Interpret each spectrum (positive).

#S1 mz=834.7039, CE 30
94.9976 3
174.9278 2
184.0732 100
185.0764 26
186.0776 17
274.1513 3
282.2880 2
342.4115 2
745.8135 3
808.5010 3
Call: Tentative composition C46H97N3O7P+. This ion alone may not settle the call. (p = 0.68). Elutes at 17.2 min.
Fragment ions: 184.0732 C5H15NO4P+

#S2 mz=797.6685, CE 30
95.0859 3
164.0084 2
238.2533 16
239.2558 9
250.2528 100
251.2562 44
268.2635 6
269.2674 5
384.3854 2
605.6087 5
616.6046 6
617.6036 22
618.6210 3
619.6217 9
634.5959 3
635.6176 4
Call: Lipid HexCer 41:2;O2 (C47H89NO8, [M+H]+); chains and positions are not fixed. The selected precursor is its M+1 isotope peak. (p = 0.92). Elutes at 17.2 min.

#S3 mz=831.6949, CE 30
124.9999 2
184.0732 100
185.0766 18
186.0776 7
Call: Likely formula C47H95N2O7P ([M+H]+, ion C47H96N2O7P+). (p = 0.85). Elutes at 17.2 min.
Fragment ions: 184.0732 C5H15NO4P+

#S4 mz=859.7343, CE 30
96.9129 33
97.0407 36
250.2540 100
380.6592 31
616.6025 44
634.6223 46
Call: Tentative composition C49H99N2O9+. This scan alone may not settle the call. Elutes at 17.2 min.

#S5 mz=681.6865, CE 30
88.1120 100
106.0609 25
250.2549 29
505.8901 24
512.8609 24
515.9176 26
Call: Tentative composition C43H89N2O3+. This scan alone may not settle the call. The spectrum may be mixed. Elutes at 17.2 min.

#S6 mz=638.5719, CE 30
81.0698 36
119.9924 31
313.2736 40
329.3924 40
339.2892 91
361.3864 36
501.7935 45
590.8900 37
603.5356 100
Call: Tentative composition C39H76NO5+. Elutes at 17.2 min.

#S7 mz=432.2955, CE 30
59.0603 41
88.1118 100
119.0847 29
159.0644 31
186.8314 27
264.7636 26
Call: Tentative composition C22H42NO7+. This scan alone may not settle the call. (p = 0.88) The spectrum may be mixed. Elutes at 17.2 min.
Fragment ions: 159.0644 C7H11O4+; 119.0847 C9H11+; 88.1118 C5H14N+

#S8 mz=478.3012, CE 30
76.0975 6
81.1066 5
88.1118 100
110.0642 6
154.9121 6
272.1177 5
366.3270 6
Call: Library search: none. Tentative formulas, best first: C23H44NO9+ (score 0.14, explains 41%). By mass alone: 88.1118 C5H14N+. The spectrum may be mixed. Elutes at 17.2 min.

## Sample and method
Sample origin: Caenorhabditis elegans
Acquired on: Thermo Orbitrap ID-X Tribrid
Method: positive mode lipidomics, C18
Material: whole worms (day 1 adults)
Time: day 1 adult
Genotype: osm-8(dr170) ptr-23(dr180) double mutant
Medium: NGM plates with OP50, 51 mM NaCl
Sample: sample source: C.Elegans tissue
Data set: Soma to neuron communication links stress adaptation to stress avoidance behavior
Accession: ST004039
